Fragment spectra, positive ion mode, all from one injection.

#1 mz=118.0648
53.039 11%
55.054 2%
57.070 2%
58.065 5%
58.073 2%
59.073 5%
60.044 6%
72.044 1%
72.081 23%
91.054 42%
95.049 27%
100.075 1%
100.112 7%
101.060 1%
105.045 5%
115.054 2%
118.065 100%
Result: Composition C8H8N+; not identified further. A better scan would help confirm this. RT = 405 s

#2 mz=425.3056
67.054 12% "C5H7+"
71.049 100% "C4H7O+"
81.070 30% "C6H9+"
91.054 27% "C7H7+"
95.049 17% "C6H7O+"
95.085 21% "C7H11+"
109.101 12% "C8H13+"
123.117 21% "C9H15+"
155.070 12% "C8H11O3+"
157.101 24% "C12H13+"
170.117 13%
214.107 74%
243.137 12% "C16H19O2+ (C12H22O lost)"
245.153 14% "C16H21O2+ (C12H20O lost)"
267.174 31% "C19H23O+ (C9H18O2 lost)"
285.184 20% "C19H25O2+ (C9H16O lost)"
408.252 13%
425.304 80% "C28H41O3+ (precursor)"
Result: Best ion formula, uncertain: C28H41O3+. A better scan would help confirm this. RT = 405 s

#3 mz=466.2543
69.070 5% "C5H9+"
74.096 3% "C4H12N+"
81.070 3% "C6H9+"
95.085 4% "C7H11+"
100.075 3% "C5H10NO+"
109.101 2% "C8H13+"
143.070 4% "C7H11O3+"
161.132 6% "C12H17+"
163.023 2% "C6H6NNaO3+•"
206.078 14% "C9H13NNaO3+"
214.107 3% "C10H16NO4+"
236.089 5% "C10H15NNaO4+"
250.068 9% "C10H13NNaO5+"
253.156 6% "C16H22NaO+"
271.167 3% "C16H24NaO2+ (C10H13NO3 lost)"
424.245 5% "C24H35NNaO4+ (C2H2O lost)"
448.243 12% "C26H35NNaO4+ (H2O lost)"
466.254 100% "C26H37NNaO5+ (precursor)"
Result: C26H37NNaO5+; most likely C26H37NO5 as [M+Na]+. No structure assigned. RT = 405 s

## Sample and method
Species: Alternaria
Instrument: Q Exactive
Study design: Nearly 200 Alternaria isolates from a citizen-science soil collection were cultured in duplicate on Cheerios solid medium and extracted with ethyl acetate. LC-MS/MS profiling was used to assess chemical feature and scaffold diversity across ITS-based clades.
Material: fungal culture extract
Time: 3 weeks
Method: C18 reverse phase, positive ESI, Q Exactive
Extract: ethyl acetate
Title: Chemical and Genetic Fungal Diversity
Keywords: LCMS, ALTERNARIA
